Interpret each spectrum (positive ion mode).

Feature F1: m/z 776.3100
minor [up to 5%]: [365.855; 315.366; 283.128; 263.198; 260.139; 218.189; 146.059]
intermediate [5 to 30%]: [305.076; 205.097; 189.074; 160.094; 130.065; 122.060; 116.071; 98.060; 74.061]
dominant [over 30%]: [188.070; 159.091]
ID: By mass alone: 159.091 C10H11N2+, 130.065 C9H8N+, 116.071 C5H10NO2+, 98.060 C5H8NO+, 74.061 C3H8NO+. Possible markers: 159.091 (tryptophan immonium), 130.065 (indole methylene). tR 47.4 min.

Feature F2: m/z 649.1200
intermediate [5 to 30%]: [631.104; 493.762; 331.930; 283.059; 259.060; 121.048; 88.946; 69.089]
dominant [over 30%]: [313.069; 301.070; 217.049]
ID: Tentative formulas, best first: C32H25O15+ 0.78. Top candidate: [M+H]+ of C32H24O15. Assuming C32H25O15+: assigned ions: 631.104 C32H23O14+, 313.069 C17H13O6+, 301.070 C16H13O6+, 283.059 C16H11O5+, 259.060 C14H11O5+, 217.049 C12H9O4+. tR 47.6 min.

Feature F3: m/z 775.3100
minor [up to 5%]: [423.203; 302.113; 285.086; 283.129; 265.118; 237.122; 237.086 [C11H13N2O4+]; 132.080 [C9H10N+]]
intermediate [5 to 30%]: [305.077; 205.097 [C11H13N2O2+]; 146.060 [C9H8NO+]; 130.065 [C9H8N+]; 122.060 [C7H8NO+]; 116.071 [C5H10NO2+]; 98.060 [C5H8NO+]; 74.061 [C3H8NO+]]
dominant [over 30%]: [188.070 [C11H10NO2+]; 159.091 [C10H11N2+]]
ID: Tentative composition C42H43N6O9+. tR 47.8 min.

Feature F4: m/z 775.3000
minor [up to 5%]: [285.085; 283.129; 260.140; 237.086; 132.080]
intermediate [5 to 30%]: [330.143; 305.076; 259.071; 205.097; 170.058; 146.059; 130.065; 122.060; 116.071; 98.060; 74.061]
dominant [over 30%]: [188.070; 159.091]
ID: By mass alone: 159.091 C10H11N2+, 130.065 C9H8N+, 122.060 C7H8NO+, 116.071 C5H10NO2+, 98.060 C5H8NO+, 74.061 C3H8NO+. Possible markers: 159.091 (tryptophan immonium). tR 47.8 min.

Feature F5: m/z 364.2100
minor [up to 5%]: [340.717; 151.055]
intermediate [5 to 30%]: [364.210 [C20H30NO5+ (precursor)]; 300.195 [C19H26NO2+ (loss of CH2O2 + H2O)]; 272.201 [C18H26NO+ (loss of C2H4O4)]]
dominant [over 30%]: [346.200 [C20H28NO4+ (loss of H2O)]; 318.205 [C19H28NO3+ (loss of CH2O2)]; 290.210 [C18H28NO2+ (loss of C2H2O3)]]
ID: Ion C20H30NO5+, likely [M+H]+ of C20H29NO5; structure open. tR 48.0 min.
Ranked candidates for C20H29NO5 [M+H]+: CCCCCCCCCCCC1=C(O)C(=O)C2=C(NC(C(=O)O)C2)C1=O (in silico), p=0.16 | something else, p=0.84

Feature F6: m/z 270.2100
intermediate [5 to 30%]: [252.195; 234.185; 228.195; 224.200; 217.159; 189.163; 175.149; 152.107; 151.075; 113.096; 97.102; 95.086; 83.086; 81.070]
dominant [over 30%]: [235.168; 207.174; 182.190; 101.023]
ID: No annotation. tR 48.1 min.

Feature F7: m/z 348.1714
intermediate [5 to 30%]: [315.713; 305.161; 280.156 [C18H20N2O+•]; 270.997; 263.129 [C18H17NO+•]; 263.082 [C16H11N2O2+ (loss of C5H11N)]; 236.143 [C17H18N+ (loss of C4H4N2O2)]; 235.135 [C17H17N+•]; 224.095]
dominant [over 30%]: [320.175 [C20H22N3O+ (loss of CO)]; 303.148 [C20H19N2O+ (loss of CH3NO)]; 279.149 [C18H19N2O+ (loss of C3H3NO)]; 264.113 [C16H14N3O+ (loss of C5H8O)]; 69.071 [C5H9+]]
ID: Ion C21H22N3O2+, likely [M+H]+ of C21H21N3O2; structure open. tR 48.3 min.

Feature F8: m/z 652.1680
minor [up to 5%]: [599.114; 557.106; 469.074; 383.078]
intermediate [5 to 30%]: [617.126 [C32H25O13+ (loss of H2O + NH3)]; 443.096 [C22H19O10+]; 401.087 [C20H17O9+]; 385.054 [C19H13O9+]; 359.075 [C18H15O8+]; 343.042 [C17H11O8+]; 325.034 [C17H9O7+]; 233.080 [C13H13O4+]; 193.049 [C10H9O4+]; 191.069 [C11H11O3+]]
dominant [over 30%]: [403.065 [C19H15O10+]; 259.059 [C14H11O5+]; 217.049 [C12H9O4+]; 151.039 [C8H7O3+]]
ID: Ion C32H30NO14+, likely [M+NH4]+ of C32H26O14; structure open. tR 48.4 min.

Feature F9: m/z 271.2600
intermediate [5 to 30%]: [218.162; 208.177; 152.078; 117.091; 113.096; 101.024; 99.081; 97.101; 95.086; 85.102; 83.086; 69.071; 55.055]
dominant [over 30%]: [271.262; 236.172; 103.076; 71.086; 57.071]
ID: By mass alone: 71.086 C5H11+, 69.071 C5H9+, 57.071 C4H9+. tR 48.7 min.

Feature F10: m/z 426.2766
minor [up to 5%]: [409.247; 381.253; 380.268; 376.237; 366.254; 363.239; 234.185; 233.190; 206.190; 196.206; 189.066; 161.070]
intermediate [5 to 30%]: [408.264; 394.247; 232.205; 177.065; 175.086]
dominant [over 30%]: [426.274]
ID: Precursor loses H2O to 408.264. Tentative formulas, best first: C25H36N3O3+ 0.70. Top candidate: [M+H]+ of C25H35N3O3. Assuming C25H36N3O3+: peaks explained: 409.247 C25H33N2O3+, 408.264 C25H34N3O2+, 394.247 C24H32N3O2+, 381.253 C24H33N2O2+, 380.268 C24H34N3O+, 376.237 C24H30N3O+, 366.254 C23H32N3O+, 234.185 C15H24NO+, 233.190 C16H25O+, 232.205 C16H26N+, 206.190 C14H24N+, 196.206 C13H26N+, 189.066 C10H9N2O2+, 177.065 C9H9N2O2+, 175.086 C10H11N2O+, 161.070 C9H9N2O+. tR 48.7 min.

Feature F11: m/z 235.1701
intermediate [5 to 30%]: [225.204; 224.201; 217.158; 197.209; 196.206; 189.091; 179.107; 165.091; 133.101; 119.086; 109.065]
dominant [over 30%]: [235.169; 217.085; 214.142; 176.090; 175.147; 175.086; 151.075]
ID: Ion C15H23O2+, likely [M+H]+ of C15H22O2; structure open. Some main peaks are unassigned, so the spectrum may be mixed. tR 48.8 min.

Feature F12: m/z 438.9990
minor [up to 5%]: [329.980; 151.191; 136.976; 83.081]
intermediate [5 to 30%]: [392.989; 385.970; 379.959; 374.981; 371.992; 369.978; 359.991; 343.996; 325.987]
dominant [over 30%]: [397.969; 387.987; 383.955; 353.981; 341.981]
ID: Reads as inorganic or metal-containing ion. tR 49.3 min.

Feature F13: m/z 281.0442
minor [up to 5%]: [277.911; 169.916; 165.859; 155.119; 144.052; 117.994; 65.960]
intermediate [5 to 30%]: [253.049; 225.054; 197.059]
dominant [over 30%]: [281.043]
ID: Precursor loses CO to 253.049. Tentative formulas, best first: C16H9O5+ 0.79; C8H13N2O7S+ 0.19. Top candidate: [M+H]+ of C16H8O5. Assuming C16H9O5+: peaks explained: 253.049 C15H9O4+, 225.054 C14H9O3+, 197.059 C13H9O2+. tR 49.5 min.

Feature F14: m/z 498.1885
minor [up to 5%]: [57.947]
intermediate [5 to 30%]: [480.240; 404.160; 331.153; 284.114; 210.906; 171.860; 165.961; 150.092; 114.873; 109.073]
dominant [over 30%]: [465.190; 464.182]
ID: By mass alone: 150.092 C9H12NO+. Tentative formulas, best first: C20H33N3NaO8S+ 0.11. tR 49.7 min.

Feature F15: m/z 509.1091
minor [up to 5%]: [491.094; 413.064; 317.064; 281.044; 257.042; 164.996]
intermediate [5 to 30%]: [509.104 [C26H21O11+ (precursor)]; 449.087 [C24H17O9+ (loss of C2H4O2)]; 431.076 [C24H15O8+ (loss of C2H6O3)]; 403.066 [C19H15O10+ (loss of C7H6O)]; 359.075 [C18H15O8+ (loss of C8H6O3)]; 341.063; 331.079; 313.070 [C17H13O6+ (loss of C9H8O5)]; 299.055 [C16H11O6+]; 271.059 [C15H11O5+]; 193.049 [C10H9O4+]]
dominant [over 30%]: [151.038 [C8H7O3+]]
ID: Tentative composition C26H21O11+. tR 49.7 min.

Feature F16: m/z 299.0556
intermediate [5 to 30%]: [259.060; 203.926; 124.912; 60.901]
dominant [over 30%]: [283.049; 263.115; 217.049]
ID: Tentative composition C16H11O6+. This ion alone may not settle the call. Some main peaks are unassigned, so the spectrum may be mixed. tR 49.9 min.

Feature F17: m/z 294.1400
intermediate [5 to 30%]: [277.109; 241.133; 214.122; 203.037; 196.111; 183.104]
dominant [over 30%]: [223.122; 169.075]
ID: Tentative formulas, best first: C18H17FN3+ 0.09. tR 50.0 min.

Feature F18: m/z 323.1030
dominant [over 30%]: [323.101 [C18H15N2O4+ (precursor)]; 309.086 [C17H13N2O4+ (loss of CH2)]; 281.091 [C16H13N2O3+ (loss of C2H2O)]; 263.081 [C16H11N2O2+ (loss of C2H4O2)]]
ID: Tentatively COC(=O)c1cc2c([nH]c3ccccc32)c(-c2ccc(CO)o2)n1 (C18H14N2O4, [M+H]+). tR 50.2 min.
Ranked candidates for C18H14N2O4 [M+H]+: COC(=O)c1cc2c([nH]c3ccccc32)c(-c2ccc(CO)o2)n1, p=0.64 | something else, p=0.36

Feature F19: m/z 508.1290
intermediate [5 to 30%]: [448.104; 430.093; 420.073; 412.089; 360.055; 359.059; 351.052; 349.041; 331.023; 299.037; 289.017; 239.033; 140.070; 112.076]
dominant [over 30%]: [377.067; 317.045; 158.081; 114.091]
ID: By mass alone: 114.091 C6H12NO+, 112.076 C6H10NO+. tR 50.3 min.

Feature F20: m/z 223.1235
minor [up to 5%]: [205.157; 182.096; 176.980; 131.085; 95.891; 86.961; 83.050; 72.042; 50.933]
intermediate [5 to 30%]: [199.996; 177.055; 168.080 [C12H10N+ (loss of C3H5N)]]
dominant [over 30%]: [223.122 [C15H15N2+ (precursor)]; 196.111 [C14H14N+ (loss of HCN)]; 183.104 [C13H13N+•]; 149.023]
ID: Ion C15H15N2+, likely [M+H]+ of C15H14N2; structure open. tR 50.3 min.
Ranked candidates for C15H14N2 [M+H]+: N#CCc1c2n(c3ccccc13)CCC1CC21, p=0.11 | something else, p=0.89

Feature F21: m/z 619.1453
minor [up to 5%]: [382.446; 367.044; 357.060; 341.065; 315.048 [C16H11O7+]; 299.054 [C16H11O6+]; 243.064; 217.086; 81.092]
intermediate [5 to 30%]: [385.054 [C19H13O9+]; 359.074 [C18H15O8+]; 339.048 [C18H11O7+]; 325.033 [C17H9O7+]; 307.023; 201.054 [C12H9O3+]; 175.075 [C11H11O2+]]
dominant [over 30%]: [403.064 [C19H15O10+]; 343.043 [C17H11O8+]]
ID: Ion C32H27O13+, likely [M+H]+ of C32H26O13; structure open. tR 50.5 min.

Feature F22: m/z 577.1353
minor [up to 5%]: [339.051 [C18H11O7+]; 307.025; 263.116; 260.837; 212.986 [C4H5O10+]; 148.067; 110.017]
intermediate [5 to 30%]: [473.090; 385.055 [C19H13O9+ (loss of C11H12O3)]; 359.075 [C18H15O8+]; 343.045 [C17H11O8+]; 325.033 [C17H9O7+]; 201.054 [C12H9O3+]; 175.075 [C11H11O2+]; 174.068]
dominant [over 30%]: [559.119; 403.064 [C19H15O10+ (loss of C11H10O2)]; 177.054 [C10H9O3+]]
ID: Ion C30H25O12+, likely [M+H]+ of C30H24O12; structure open. tR 50.5 min.

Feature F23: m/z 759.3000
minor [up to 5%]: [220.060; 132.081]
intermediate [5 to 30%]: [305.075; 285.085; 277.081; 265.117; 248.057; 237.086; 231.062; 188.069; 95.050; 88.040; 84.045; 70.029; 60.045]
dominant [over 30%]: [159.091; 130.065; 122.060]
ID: By mass alone: 159.091 C10H11N2+, 130.065 C9H8N+, 122.060 C7H8NO+, 95.050 C6H7O+, 88.040 C3H6NO2+, 84.045 C4H6NO+, 70.029 C3H4NO+, 60.045 C2H6NO+. Possible markers: 159.091 (tryptophan immonium), 130.065 (indole methylene). tR 50.6 min.

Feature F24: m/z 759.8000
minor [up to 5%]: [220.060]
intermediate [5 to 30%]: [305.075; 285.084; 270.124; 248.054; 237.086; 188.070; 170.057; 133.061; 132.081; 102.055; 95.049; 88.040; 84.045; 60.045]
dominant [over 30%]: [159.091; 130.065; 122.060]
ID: By mass alone: 159.091 C10H11N2+, 132.081 C9H10N+, 130.065 C9H8N+, 122.060 C7H8NO+, 102.055 C4H8NO2+, 95.049 C6H7O+, 88.040 C3H6NO2+, 84.045 C4H6NO+, 60.045 C2H6NO+. Possible markers: 159.091 (tryptophan immonium), 130.065 (indole methylene). tR 50.6 min.

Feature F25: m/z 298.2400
minor [up to 5%]: [248.244; 239.183; 201.166; 161.924; 158.153; 122.104]
intermediate [5 to 30%]: [178.122; 164.107; 150.091 [C9H12NO+ (loss of C8H20O2)]; 81.071 [C6H9+]]
dominant [over 30%]: [280.226 [C17H30NO2+ (loss of H2O)]; 262.216 [C17H28NO+ (loss of 2 H2O)]; 234.221 [C16H28N+ (loss of CH2O2 + H2O)]]
ID: Ion C17H32NO3+, likely [M+H]+ of C17H31NO3; structure open. tR 50.7 min.

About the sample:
Source: Streptomyces coelicolor
Instrument: Diones UltiMate 3000
Preparation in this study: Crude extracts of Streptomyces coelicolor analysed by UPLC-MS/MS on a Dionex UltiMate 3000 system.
Data set: Streptomyces data August 2019
Repository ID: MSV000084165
